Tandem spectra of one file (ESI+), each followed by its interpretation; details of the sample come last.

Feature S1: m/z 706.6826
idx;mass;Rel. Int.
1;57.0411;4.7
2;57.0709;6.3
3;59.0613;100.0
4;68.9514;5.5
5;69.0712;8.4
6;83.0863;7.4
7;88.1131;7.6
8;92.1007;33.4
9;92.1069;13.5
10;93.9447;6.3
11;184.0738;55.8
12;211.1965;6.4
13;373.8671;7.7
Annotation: Small ions: 88.1131 C5H14N+, 83.0863 C6H11+, 59.0613 C2H7N2+. No formula scored well. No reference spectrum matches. tR 195 s. CE 30.

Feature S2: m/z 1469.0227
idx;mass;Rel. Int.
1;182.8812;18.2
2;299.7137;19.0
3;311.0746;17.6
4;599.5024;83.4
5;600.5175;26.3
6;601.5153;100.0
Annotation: Best ion formula, uncertain: C81H148NO17P2+. This scan alone may not settle the call. Much of the strong signal is not assigned to this ion. tR 193 s. CE 30.

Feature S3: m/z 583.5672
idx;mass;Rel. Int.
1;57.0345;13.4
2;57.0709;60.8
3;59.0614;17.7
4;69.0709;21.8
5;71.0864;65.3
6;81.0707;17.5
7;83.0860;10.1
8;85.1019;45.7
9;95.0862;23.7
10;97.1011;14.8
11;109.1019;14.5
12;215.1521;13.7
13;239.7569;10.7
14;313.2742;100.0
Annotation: Composition C37H75O4+; not identified further. Likely class: Glycerolipids. tR 198 s. CE 30.
Peak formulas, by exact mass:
109.1019 C8H13+
97.1011 C7H13+
95.0862 C7H11+
85.1019 C6H13+
83.0860 C6H11+
81.0707 C6H9+
71.0864 C5H11+
69.0709 C5H9+
57.0709 C4H9+
57.0345 C3H5O+

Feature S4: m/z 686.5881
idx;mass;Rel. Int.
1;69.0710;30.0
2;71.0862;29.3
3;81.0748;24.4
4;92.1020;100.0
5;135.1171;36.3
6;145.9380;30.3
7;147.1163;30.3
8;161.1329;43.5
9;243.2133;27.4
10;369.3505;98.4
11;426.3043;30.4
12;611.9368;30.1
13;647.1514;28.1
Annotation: Best ion formula, uncertain: C45H77NNaO2+. This ion alone may not settle the call. Much of the strong signal is not assigned to this ion. tR 210 s. CE 30.

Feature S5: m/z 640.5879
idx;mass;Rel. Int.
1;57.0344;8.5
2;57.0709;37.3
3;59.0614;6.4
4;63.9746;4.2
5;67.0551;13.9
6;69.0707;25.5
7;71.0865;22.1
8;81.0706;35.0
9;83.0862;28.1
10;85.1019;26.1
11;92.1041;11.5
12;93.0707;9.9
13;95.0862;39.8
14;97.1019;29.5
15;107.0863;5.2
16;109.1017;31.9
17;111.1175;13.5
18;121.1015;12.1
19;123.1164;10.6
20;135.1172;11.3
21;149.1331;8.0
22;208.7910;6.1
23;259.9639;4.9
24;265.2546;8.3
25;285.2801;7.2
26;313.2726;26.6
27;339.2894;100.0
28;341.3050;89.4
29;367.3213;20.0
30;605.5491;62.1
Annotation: Composition C39H78NO5+; not identified further. Likely class: Glycerolipids. tR 193 s. CE 30.
Peak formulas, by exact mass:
285.2801 C18H37O2+
265.2546 C18H33O+
149.1331 C11H17+
135.1172 C10H15+
121.1015 C9H13+
111.1175 C8H15+
109.1017 C8H13+
107.0863 C8H11+
97.1019 C7H13+
95.0862 C7H11+
93.0707 C7H9+
85.1019 C6H13+
83.0862 C6H11+
81.0706 C6H9+
71.0865 C5H11+
69.0707 C5H9+
67.0551 C5H7+
57.0709 C4H9+
57.0344 C3H5O+

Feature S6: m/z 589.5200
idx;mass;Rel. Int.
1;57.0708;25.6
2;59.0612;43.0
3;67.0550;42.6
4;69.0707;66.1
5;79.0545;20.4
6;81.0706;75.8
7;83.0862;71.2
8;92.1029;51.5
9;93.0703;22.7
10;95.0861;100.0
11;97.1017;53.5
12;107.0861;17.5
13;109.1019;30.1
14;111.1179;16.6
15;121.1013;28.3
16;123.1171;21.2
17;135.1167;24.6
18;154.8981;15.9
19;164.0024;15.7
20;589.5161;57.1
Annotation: Formula candidates: C38H69O4+ 0.90. Top candidate: [M+H]+ of C38H68O4. Under C38H69O4+: fragment formulas: 135.1167 C10H15+, 123.1171 C9H15+, 121.1013 C9H13+, 111.1179 C8H15+, 109.1019 C8H13+, 107.0861 C8H11+, 97.1017 C7H13+, 95.0861 C7H11+, 93.0703 C7H9+, 83.0862 C6H11+, 81.0706 C6H9+, 79.0545 C6H7+, 69.0707 C5H9+, 67.0550 C5H7+, 57.0708 C4H9+. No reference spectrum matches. tR 198 s. CE 30.

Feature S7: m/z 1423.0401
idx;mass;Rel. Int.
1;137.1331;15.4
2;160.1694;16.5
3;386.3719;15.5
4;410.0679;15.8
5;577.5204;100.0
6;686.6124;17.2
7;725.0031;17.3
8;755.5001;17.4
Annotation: Best ion formula, uncertain: C77H150NO17P2+. Much of the strong signal is not assigned to this ion. tR 206 s. CE 30.

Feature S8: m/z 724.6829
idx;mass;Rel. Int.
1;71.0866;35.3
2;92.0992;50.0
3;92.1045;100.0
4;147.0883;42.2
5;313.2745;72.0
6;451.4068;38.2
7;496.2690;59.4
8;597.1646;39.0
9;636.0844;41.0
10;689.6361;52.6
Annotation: Composition C45H90NO5+; not identified further. This scan alone may not settle the call. Much of the strong signal is not assigned to this ion. tR 206 s. CE 30.

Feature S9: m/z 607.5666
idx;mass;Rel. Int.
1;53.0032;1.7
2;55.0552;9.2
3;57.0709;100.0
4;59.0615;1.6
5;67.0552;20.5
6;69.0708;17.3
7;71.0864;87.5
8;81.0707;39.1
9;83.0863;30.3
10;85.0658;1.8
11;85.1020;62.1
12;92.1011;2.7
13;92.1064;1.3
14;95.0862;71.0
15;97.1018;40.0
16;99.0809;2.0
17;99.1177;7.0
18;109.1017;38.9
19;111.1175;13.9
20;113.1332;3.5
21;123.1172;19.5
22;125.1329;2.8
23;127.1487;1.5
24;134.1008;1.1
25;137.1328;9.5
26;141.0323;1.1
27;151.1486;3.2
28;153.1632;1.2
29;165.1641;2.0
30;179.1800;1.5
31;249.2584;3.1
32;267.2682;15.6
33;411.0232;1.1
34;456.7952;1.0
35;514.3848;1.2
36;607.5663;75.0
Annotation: Likely formula C39H76O5 ([M+H-H2O]+, ion C39H75O4+). Likely class: Glycerolipids. tR 197 s. CE 30.
Peak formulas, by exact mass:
607.5663 C39H75O4+ precursor
137.1328 C10H17+
123.1172 C9H15+
111.1175 C8H15+
109.1017 C8H13+
99.1177 C7H15+
97.1018 C7H13+
95.0862 C7H11+
85.1020 C6H13+
83.0863 C6H11+
81.0707 C6H9+
71.0864 C5H11+
69.0708 C5H9+
67.0552 C5H7+
57.0709 C4H9+
55.0552 C4H7+

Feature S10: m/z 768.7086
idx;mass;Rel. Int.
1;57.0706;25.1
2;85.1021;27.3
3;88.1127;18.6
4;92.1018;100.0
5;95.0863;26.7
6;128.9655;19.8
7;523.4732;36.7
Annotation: Best ion formula, uncertain: C47H94NO6+. Likely class: Glycerolipids. tR 212 s. CE 30.
Peak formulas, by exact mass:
523.4732 C33H63O4+
95.0863 C7H11+
85.1021 C6H13+
57.0706 C4H9+

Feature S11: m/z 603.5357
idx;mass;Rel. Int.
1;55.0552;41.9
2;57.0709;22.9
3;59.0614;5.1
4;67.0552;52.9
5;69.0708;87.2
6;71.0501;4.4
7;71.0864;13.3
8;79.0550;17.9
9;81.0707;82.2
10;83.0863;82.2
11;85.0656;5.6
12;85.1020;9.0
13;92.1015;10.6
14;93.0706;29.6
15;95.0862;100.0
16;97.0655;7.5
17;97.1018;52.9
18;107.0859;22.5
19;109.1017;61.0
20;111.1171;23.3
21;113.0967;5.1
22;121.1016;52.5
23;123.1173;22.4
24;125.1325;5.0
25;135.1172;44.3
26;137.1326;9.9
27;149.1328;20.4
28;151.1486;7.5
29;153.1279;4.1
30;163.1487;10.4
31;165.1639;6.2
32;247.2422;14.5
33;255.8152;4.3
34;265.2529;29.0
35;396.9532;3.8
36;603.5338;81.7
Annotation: Formula candidates: C39H71O4+ 0.88. Top candidate: [M+H]+ of C39H70O4. Under C39H71O4+: assigned ions: 165.1639 C12H21+, 163.1487 C12H19+, 153.1279 C10H17O+, 151.1486 C11H19+, 149.1328 C11H17+, 137.1326 C10H17+, 135.1172 C10H15+, 125.1325 C9H17+, 123.1173 C9H15+, 121.1016 C9H13+, 113.0967 C7H13O+, 111.1171 C8H15+, 109.1017 C8H13+, 107.0859 C8H11+, 97.1018 C7H13+, 97.0655 C6H9O+, 95.0862 C7H11+, 93.0706 C7H9+, 85.1020 C6H13+, 85.0656 C5H9O+, 83.0863 C6H11+, 81.0707 C6H9+, 79.0550 C6H7+, 71.0864 C5H11+, 71.0501 C4H7O+, 69.0708 C5H9+, 67.0552 C5H7+, 57.0709 C4H9+, 55.0552 C4H7+. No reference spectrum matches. tR 201 s. CE 30.

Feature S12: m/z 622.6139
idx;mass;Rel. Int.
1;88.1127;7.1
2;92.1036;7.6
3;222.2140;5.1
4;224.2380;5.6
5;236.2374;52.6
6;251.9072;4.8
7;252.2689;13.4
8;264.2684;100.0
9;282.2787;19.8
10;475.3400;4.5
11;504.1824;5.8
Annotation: Composition C40H80NO3+; not identified further. This scan alone may not settle the call. tR 194 s. CE 30.

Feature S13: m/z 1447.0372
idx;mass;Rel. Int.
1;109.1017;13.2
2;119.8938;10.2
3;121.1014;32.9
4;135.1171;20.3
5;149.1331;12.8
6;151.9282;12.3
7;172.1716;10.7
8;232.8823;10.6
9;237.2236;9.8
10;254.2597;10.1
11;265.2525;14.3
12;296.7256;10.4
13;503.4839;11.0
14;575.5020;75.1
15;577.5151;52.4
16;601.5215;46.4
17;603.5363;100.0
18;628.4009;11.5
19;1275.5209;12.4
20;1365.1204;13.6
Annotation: Composition C79H150NO17P2+; not identified further. Much of the strong signal is not assigned to this ion. tR 196 s. CE 30.

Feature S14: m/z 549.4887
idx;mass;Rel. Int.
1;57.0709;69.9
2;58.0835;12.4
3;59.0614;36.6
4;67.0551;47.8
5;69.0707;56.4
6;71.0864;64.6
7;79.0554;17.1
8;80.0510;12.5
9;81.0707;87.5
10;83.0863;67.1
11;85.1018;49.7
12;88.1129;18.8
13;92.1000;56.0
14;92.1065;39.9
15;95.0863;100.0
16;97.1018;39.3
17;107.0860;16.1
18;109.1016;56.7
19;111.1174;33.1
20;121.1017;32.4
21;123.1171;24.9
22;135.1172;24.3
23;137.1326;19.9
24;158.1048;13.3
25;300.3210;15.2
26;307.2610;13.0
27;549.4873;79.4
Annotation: Small ions: 137.1326 C10H17+, 135.1172 C10H15+, 123.1171 C9H15+, 121.1017 C9H13+, 111.1174 C8H15+, 109.1016 C8H13+, 107.0860 C8H11+, 97.1018 C7H13+, 95.0863 C7H11+, 88.1129 C5H14N+, 85.1018 C6H13+, 83.0863 C6H11+, 81.0707 C6H9+, 71.0864 C5H11+, 69.0707 C5H9+, 67.0551 C5H7+. No formula scored well. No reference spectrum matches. tR 196 s. CE 30.

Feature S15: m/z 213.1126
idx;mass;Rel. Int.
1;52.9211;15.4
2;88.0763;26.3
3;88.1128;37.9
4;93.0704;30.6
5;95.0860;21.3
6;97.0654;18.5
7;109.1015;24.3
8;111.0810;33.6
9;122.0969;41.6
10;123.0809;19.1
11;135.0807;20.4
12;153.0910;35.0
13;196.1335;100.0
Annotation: Best ion formula, uncertain: C11H17O4+. The call may need more than this one scan. The spectrum may be mixed. tR 209 s. CE 30.

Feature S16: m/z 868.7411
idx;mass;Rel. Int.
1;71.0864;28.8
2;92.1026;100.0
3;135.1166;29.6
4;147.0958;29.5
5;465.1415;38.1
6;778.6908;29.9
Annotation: Best ion formula, uncertain: C55H98NO6+. This scan alone may not settle the call. Much of the strong signal is not assigned to this ion. tR 210 s. CE 30.

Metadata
Species: Homo sapiens
Instrument: Thermo Q Exactive Orbitrap
Extract: methanol
Material: melanoma cells
Strain: A375
Method: positive ion mode, C18 reversed phase
Sample: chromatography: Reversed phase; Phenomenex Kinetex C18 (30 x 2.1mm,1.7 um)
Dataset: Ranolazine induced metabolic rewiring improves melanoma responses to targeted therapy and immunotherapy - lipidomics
